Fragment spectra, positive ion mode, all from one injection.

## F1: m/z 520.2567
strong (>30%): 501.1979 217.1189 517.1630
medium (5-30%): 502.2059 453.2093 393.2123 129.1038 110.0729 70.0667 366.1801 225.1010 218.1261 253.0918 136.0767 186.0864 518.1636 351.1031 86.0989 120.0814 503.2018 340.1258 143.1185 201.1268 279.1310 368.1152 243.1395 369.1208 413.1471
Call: Low-mass fragments fit 129.1038 C6H13N2O+, 120.0814 C8H10N+, 70.0667 C4H8N+. Eluted at 2.7 min.

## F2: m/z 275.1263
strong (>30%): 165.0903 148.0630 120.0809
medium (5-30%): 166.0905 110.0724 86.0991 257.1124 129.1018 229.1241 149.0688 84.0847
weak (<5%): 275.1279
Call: No confident match or formula. Eluted at 2.7 min.

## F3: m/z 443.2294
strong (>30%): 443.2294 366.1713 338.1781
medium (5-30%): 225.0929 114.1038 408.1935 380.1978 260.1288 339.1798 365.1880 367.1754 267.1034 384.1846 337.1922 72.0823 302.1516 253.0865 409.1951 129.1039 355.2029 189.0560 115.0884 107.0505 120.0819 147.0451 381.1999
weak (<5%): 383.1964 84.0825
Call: Ion formula probably C23H31N4O5+. (p = 0.54). Eluted at 3.1 min.
Peak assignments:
  72.0823 = C4H10N+
  84.0825 = C5H10N+
  107.0505 = C7H7O+
  114.1038 = C5H12N3+
  115.0884 = C5H11N2O+
  120.0819 = C8H10N+
  129.1039 = C6H13N2O+
  147.0451 = C9H7O2+
  189.0560 = C11H9O3+
  225.0929 = C15H13O2+
  267.1034 = C17H15O3+
  302.1516 = C16H20N3O3+
  337.1922 = C21H25N2O2+
  338.1781 = C21H24NO3+
  355.2029 = C21H27N2O3+ (loss of C2H4N2O2)
  365.1880 = C22H25N2O3+ (loss of CH6N2O2)
  380.1978 = C22H26N3O3+ (loss of CH5NO2)
  384.1846 = C22H26NO5+ (loss of CH5N3)
  408.1935 = C23H26N3O4+ (loss of H2O + NH3)
  443.2294 = C23H31N4O5+ (precursor)

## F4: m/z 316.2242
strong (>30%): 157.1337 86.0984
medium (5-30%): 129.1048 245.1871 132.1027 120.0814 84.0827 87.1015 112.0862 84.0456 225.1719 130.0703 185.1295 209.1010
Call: Ion formula probably C15H30N3O4+. A better scan would help confirm this. (p = 0.80). Eluted at 3.1 min.
Peak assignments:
  84.0456 = C4H6NO+
  120.0814 = C8H10N+
  132.1027 = C6H14NO2+
  157.1337 = C8H17N2O+
  185.1295 = C9H17N2O2+
  245.1871 = C12H25N2O3+ (loss of C3H5NO)

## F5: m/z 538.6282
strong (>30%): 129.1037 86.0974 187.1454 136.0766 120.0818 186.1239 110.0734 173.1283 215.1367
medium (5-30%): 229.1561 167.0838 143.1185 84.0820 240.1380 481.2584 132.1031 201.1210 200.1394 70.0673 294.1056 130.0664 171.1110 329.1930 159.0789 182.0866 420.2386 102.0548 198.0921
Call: Low-mass fragments fit 130.0664 C9H8N+, 129.1037 C6H13N2O+, 120.0818 C8H10N+, 102.0548 C4H8NO2+, 86.0974 C5H12N+, 84.0820 C5H10N+. Often a marker: 120.0818 (phenylalanine immonium), 86.0974 (leucine or isoleucine immonium), 84.0820 (lysine or pipecolate immonium); isomers are possible. Eluted at 3.3 min.

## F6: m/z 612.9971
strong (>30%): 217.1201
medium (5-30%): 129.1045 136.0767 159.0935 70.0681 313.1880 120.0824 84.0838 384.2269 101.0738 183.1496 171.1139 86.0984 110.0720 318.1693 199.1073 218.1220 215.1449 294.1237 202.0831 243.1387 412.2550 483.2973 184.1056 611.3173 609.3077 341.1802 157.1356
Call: Low-mass fragments fit 157.1356 C8H17N2O+, 120.0824 C8H10N+. Often a marker: 120.0824 (phenylalanine immonium); isomers are possible. Eluted at 3.4 min.

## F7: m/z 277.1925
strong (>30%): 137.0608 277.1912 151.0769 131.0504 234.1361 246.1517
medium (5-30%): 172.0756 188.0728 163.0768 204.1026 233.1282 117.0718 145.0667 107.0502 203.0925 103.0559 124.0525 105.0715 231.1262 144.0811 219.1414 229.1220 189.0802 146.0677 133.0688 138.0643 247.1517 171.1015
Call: Neutral losses: CH5N to 246.1517. Low-mass fragments fit 144.0811 C10H10N+, 117.0718 C9H9+, 105.0715 C8H9+, 103.0559 C8H7+. Ranked ion formulas (unconfirmed): C16H25N2O2+ (70% of fragment height); C14H30O3P+ (46% of fragment height). Eluted at 3.5 min.

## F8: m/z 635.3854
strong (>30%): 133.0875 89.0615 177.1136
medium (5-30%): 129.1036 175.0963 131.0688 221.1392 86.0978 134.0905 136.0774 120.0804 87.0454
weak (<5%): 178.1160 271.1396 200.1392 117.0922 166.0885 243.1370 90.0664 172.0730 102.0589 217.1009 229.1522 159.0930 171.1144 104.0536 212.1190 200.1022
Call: Low-mass fragments fit 136.0774 C8H10NO+, 133.0875 C6H13O3+, 129.1036 C6H13N2O+, 87.0454 C4H7O2+, 86.0978 C5H12N+. Often a marker: 133.0875 (polyethylene glycol unit); isomers are possible. Eluted at 3.5 min.

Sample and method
Species: Homo sapiens
MS platform: maXis
Preparation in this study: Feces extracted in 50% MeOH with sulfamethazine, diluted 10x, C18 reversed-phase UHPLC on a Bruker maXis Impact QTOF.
Study design: Fecal samples from people with HIV who use opioids and methamphetamine were profiled by untargeted metabolomics. Each sample was run with and without a buffer, alongside blanks and standard mixes. The design mainly compares the two preparations.
Extract: 50% methanol
Treatment: with buffer
Material: feces
Method: C18 RP-UHPLC, Bruker maXis Impact
Clinical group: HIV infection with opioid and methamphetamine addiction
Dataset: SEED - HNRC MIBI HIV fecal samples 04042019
Tags: CMI, SEED, HIV, fecal, Human
